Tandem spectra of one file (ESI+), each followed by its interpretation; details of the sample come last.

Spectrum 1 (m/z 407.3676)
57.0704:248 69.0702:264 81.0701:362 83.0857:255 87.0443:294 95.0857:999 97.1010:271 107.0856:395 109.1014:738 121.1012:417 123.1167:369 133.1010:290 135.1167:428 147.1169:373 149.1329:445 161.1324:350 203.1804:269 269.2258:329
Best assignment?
Candidate ion formulas, none certain: C30H47+, score 0.80. Assuming C30H47+: peaks explained: 269.2258 C20H29+, 203.1804 C15H23+, 161.1324 C12H17+, 149.1329 C11H17+, 147.1169 C11H15+, 135.1167 C10H15+, 123.1167 C9H15+, 109.1014 C8H13+, 107.0856 C8H11+, 97.1010 C7H13+, 95.0857 C7H11+, 83.0857 C6H11+, 81.0701 C6H9+, 69.0702 C5H9+, 57.0704 C4H9+. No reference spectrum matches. Eluted at 6.2 min.

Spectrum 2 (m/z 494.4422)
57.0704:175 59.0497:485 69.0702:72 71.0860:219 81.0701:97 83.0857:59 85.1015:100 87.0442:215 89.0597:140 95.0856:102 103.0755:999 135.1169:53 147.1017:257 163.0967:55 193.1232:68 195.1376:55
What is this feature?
C27H60NO6+; most likely C27H56O6 as [M+NH4]+. No structure assigned. Confidence 0.77. Eluted at 6.2 min.
Structure candidates for C27H56O6 [M+NH4]+, most likely first: CCCCCCCCCCCCCCCCOCCOCCOCCOCCOCCOC (0.35) | CCCCCCCCCCCCCCCCOCC(COCCOCCOCCOC)OC (in silico) (0.03) | not listed (0.62)
Peaks: 57.0704 = C4H9+ | 59.0497 = C3H7O+ | 69.0702 = C5H9+ | 71.0860 = C5H11+ | 81.0701 = C6H9+ | 83.0857 = C6H11+ | 85.1015 = C6H13+ | 87.0442 = C4H7O2+ | 95.0856 = C7H11+ | 103.0755 = C5H11O2+ | 135.1169 = C10H15+ | 147.1017 = C7H15O3+ | 163.0967 = C7H15O4+ | 193.1232 = C12H17O2+ | 195.1376 = C12H19O2+

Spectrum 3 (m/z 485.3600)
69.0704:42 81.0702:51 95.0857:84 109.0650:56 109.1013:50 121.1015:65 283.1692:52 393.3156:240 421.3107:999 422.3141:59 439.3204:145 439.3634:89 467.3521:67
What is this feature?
Tentative composition C29H50NaO4+. Another ion of the same compound would help confirm this. Confidence 0.78. Eluted at 6.1 min.
Peaks: 69.0704 = C5H9+ | 81.0702 = C6H9+ | 95.0857 = C7H11+ | 109.0650 = C7H9O+ | 109.1013 = C8H13+ | 439.3204 = C27H44NaO3+ | 467.3521 = C29H48NaO3+

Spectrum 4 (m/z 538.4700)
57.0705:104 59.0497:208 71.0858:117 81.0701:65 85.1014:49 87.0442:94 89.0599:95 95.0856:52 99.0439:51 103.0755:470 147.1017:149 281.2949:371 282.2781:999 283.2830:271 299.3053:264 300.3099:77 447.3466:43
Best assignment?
Tentative composition C29H64NO7+. A better scan would help confirm this. Confidence 0.85. Eluted at 6.2 min.
Peaks: 57.0705 = C4H9+ | 59.0497 = C3H7O+ | 71.0858 = C5H11+ | 81.0701 = C6H9+ | 85.1014 = C6H13+ | 87.0442 = C4H7O2+ | 95.0856 = C7H11+ | 99.0439 = C5H7O2+ | 103.0755 = C5H11O2+ | 147.1017 = C7H15O3+ | 282.2781 = C18H36NO+

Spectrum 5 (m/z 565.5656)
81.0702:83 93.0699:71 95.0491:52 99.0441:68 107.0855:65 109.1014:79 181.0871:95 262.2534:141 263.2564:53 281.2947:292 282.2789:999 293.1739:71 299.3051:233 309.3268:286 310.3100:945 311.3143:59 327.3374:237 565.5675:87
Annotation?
[M+H]+ of C36H72N2O2; probably N-[2-(hexadecanoylamino)ethyl]octadecanamide, CCCCCCCCCCCCCCCCCC(=O)NCCNC(=O)CCCCCCCCCCCCCCC or a near isomer. Confidence 0.71. Eluted at 6.1 min.
Structure candidates for C36H72N2O2 [M+H]+, most likely first: N-[2-(hexadecanoylamino)ethyl]octadecanamide, CCCCCCCCCCCCCCCCCC(=O)NCCNC(=O)CCCCCCCCCCCCCCC (0.71) | not listed (0.29)
Peaks: 81.0702 = C6H9+ | 93.0699 = C7H9+ | 95.0491 = C6H7O+ | 99.0441 = C5H7O2+ | 107.0855 = C8H11+ | 109.1014 = C8H13+ | 262.2534 = C18H32N+ | 281.2947 = C18H37N2+ | 282.2789 = C18H36NO+ | 299.3051 = C18H39N2O+ | 309.3268 = C20H41N2+ | 310.3100 = C20H40NO+ | 327.3374 = C20H43N2O+ | 565.5675 = precursor

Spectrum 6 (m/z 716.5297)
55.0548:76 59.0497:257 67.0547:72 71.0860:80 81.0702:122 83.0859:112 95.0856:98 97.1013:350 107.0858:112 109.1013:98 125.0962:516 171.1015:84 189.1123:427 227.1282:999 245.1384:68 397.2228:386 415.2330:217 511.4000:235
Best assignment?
Tentative composition C39H74NO10+. Eluted at 6.1 min.
Peaks: 55.0548 = C4H7+ | 59.0497 = C3H7O+ | 67.0547 = C5H7+ | 71.0860 = C5H11+ | 81.0702 = C6H9+ | 83.0859 = C6H11+ | 95.0856 = C7H11+ | 97.1013 = C7H13+ | 107.0858 = C8H11+ | 109.1013 = C8H13+ | 171.1015 = C9H15O3+ | 189.1123 = C9H17O4+ | 227.1282 = C12H19O4+ | 245.1384 = C12H21O5+ | 415.2330 = C21H35O8+ | 511.4000 = C30H55O6+

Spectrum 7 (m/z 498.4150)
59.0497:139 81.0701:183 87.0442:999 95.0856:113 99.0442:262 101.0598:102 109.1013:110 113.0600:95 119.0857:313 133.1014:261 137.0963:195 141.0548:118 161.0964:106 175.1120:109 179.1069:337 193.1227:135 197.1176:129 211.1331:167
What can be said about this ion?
Candidate ion formulas, none certain: C29H56NO5+, score 0.82. Assuming C29H56NO5+: fragment formulas: 211.1331 C12H19O3+, 197.1176 C11H17O3+, 193.1227 C12H17O2+, 179.1069 C11H15O2+, 175.1120 C12H15O+, 161.0964 C11H13O+, 141.0548 C7H9O3+, 137.0963 C9H13O+, 119.0857 C9H11+, 113.0600 C6H9O2+, 109.1013 C8H13+, 101.0598 C5H9O2+, 99.0442 C5H7O2+, 95.0856 C7H11+, 87.0442 C4H7O2+, 81.0701 C6H9+, 59.0497 C3H7O+. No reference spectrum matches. Eluted at 6.1 min.

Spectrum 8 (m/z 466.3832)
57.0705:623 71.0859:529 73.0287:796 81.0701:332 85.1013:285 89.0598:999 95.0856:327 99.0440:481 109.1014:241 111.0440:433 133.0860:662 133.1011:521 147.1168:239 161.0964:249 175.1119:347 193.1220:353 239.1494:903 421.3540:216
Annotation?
Small ions: 147.1168 C11H15+, 109.1014 C8H13+, 95.0856 C7H11+, 89.0598 C4H9O2+, 85.1013 C6H13+, 81.0701 C6H9+, 73.0287 C3H5O2+, 71.0859 C5H11+, 57.0705 C4H9+. Commonly read as 89.0598 (polyethylene glycol unit), though other structures fit. No confident formula. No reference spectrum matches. Eluted at 6.2 min.

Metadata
Source: Homo sapiens
Acquired on: Q Exactive
Preparation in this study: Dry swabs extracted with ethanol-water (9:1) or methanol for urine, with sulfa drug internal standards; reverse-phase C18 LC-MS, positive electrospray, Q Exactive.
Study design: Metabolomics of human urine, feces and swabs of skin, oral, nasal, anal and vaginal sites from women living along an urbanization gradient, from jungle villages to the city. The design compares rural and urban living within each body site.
Sample: extract: ethanol-water (9:1); clinical group: healthy; material: vagina; method: C18 positive ESI, Q Exactive
Study: Amerindians UrbanizationGradient
